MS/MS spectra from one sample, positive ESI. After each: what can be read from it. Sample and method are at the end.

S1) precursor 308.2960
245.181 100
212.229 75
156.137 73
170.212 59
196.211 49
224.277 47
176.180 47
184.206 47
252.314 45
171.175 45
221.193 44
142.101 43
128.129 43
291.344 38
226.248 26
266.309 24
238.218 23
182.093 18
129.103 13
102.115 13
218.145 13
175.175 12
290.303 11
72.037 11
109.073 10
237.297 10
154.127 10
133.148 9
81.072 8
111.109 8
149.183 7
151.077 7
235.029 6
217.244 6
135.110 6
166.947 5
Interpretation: Best ion formula, uncertain: C20H38NO+. Much of the strong signal is not assigned to this ion. RT 9.8 min.

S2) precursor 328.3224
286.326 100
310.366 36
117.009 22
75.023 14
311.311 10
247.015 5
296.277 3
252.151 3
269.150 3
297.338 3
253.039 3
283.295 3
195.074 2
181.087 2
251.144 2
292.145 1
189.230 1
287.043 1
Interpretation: Best ion formula, uncertain: C20H42NO2+. Much of the strong signal is not assigned to this ion. RT 9.9 min.

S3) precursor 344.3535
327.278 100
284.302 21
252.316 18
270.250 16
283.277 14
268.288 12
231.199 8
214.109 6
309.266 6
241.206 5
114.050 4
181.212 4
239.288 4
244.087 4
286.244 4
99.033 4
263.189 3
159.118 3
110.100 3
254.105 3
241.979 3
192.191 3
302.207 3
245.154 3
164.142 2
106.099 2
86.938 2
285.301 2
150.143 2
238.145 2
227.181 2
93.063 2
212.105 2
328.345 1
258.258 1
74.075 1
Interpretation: Best ion formula, uncertain: C21H46NO2+. A better scan would help confirm this. Much of the strong signal is not assigned to this ion. RT 9.9 min.

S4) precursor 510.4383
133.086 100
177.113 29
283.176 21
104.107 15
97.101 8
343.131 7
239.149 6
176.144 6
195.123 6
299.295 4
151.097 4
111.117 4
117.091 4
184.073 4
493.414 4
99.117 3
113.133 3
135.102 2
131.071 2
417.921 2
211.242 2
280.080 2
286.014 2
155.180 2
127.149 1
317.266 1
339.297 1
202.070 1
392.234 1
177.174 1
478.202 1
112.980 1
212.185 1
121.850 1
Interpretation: Tentatively CCCCCCCCCCCCCCCOCCOCCOCCOCCOCCOCCO or a related isomer (C27H56O7, [M+NH4]+). Likely class: Organooxygen compounds. RT 9.9 min.
Chance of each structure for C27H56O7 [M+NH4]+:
  0.27 CCCCCCCCCCCCCCCOCCOCCOCCOCCOCCOCCO
  0.73 none of these
Annotated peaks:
  m/z 97.101 C7H13+
  m/z 176.144 C12H18N+
  m/z 195.123 C8H19O5+
  m/z 283.176 C12H27O7+

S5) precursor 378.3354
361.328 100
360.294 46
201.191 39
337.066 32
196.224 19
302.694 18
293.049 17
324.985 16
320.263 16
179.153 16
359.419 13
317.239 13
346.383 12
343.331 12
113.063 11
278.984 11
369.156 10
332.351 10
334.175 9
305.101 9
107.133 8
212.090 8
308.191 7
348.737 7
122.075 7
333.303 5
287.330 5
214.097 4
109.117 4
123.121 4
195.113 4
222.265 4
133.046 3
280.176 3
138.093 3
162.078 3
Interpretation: Composition C22H45NNaO2+; not identified further. Another ion of the same compound would help confirm this. Much of the strong signal is not assigned to this ion. RT 10.0 min.

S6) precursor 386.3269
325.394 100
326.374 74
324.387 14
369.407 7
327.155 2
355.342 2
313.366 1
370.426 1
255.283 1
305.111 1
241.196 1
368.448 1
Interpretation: Best ion formula, uncertain: C22H44NO4+. A better scan would help confirm this. Much of the strong signal is not assigned to this ion. RT 10.0 min.

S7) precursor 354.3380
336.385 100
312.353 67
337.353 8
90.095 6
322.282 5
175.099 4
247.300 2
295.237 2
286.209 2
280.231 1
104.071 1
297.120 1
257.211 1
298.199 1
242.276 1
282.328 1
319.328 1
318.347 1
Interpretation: Best ion formula, uncertain: C22H44NO2+. A better scan would help confirm this. Much of the strong signal is not assigned to this ion. RT 10.0 min.

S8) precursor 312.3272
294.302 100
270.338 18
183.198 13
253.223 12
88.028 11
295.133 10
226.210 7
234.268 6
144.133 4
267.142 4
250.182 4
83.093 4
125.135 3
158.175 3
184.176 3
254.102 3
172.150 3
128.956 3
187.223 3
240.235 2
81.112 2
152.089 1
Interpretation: Best ion formula, uncertain: C20H42NO+. A better scan would help confirm this. Much of the strong signal is not assigned to this ion. RT 10.1 min.

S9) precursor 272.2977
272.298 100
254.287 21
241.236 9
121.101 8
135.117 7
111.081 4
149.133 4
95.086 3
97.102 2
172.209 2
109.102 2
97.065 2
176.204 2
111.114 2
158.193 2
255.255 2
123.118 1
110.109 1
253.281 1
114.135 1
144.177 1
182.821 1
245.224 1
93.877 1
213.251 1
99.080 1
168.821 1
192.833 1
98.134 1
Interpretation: Neutral losses: H2O to 254.287. No formula scored well. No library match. RT 10.1 min.

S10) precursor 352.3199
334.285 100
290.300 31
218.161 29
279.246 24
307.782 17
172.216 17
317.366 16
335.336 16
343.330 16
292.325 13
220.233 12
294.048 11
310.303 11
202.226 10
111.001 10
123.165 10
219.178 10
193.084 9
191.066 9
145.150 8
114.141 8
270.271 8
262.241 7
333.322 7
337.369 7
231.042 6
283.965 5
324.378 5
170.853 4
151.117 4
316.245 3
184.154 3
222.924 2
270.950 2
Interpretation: Best ion formula, uncertain: C20H43NNaO2+. Another ion of the same compound would help confirm this. Much of the strong signal is not assigned to this ion. RT 10.1 min.

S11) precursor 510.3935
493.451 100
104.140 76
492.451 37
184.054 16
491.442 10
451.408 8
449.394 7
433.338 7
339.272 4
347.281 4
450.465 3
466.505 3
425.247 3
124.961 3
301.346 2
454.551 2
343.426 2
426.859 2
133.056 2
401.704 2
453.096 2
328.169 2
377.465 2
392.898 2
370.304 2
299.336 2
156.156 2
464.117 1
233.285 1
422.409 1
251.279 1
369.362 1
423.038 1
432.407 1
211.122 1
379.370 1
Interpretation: Best ion formula, uncertain: C26H57NO6P+. Much of the strong signal is not assigned to this ion. RT 10.2 min.

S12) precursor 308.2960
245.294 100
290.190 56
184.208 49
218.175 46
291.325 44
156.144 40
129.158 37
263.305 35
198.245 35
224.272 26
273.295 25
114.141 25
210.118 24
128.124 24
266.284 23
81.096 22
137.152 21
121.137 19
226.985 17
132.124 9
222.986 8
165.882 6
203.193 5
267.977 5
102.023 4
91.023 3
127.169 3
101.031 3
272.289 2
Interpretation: Composition C20H38NO+; not identified further. A better scan would help confirm this. Much of the strong signal is not assigned to this ion. RT 10.2 min.

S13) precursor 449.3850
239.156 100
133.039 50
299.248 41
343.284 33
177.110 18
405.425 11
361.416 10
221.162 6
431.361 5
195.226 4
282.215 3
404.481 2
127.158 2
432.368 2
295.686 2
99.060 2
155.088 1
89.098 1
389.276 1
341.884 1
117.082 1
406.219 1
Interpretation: Composition C25H53O6+; not identified further. A better scan would help confirm this. Much of the strong signal is not assigned to this ion. RT 10.2 min.

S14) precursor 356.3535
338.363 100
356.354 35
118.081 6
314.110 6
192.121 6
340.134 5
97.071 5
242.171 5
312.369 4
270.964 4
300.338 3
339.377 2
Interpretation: Best ion formula, uncertain: C22H46NO2+. Much of the strong signal is not assigned to this ion. RT 10.2 min.

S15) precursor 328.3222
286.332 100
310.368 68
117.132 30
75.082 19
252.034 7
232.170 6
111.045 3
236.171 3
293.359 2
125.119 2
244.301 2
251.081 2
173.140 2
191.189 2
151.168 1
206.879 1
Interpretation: Composition C20H42NO2+; not identified further. A better scan would help confirm this. Much of the strong signal is not assigned to this ion. RT 10.3 min.

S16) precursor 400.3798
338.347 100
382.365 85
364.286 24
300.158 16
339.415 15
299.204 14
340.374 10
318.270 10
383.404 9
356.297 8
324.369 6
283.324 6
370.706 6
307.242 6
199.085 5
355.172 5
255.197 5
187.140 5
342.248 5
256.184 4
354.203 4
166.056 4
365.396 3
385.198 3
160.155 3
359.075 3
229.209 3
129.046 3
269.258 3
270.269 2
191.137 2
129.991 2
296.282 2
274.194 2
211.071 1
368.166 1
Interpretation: Best ion formula, uncertain: C24H50NO3+. Much of the strong signal is not assigned to this ion. RT 10.3 min.

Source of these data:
Organism or sample type: Homo sapiens
MS platform: LTQ Orbitrap Velos
Sample: strain: HEK293T; treatment: viral protein S plasmid; material: cells; time: 48 h
Title: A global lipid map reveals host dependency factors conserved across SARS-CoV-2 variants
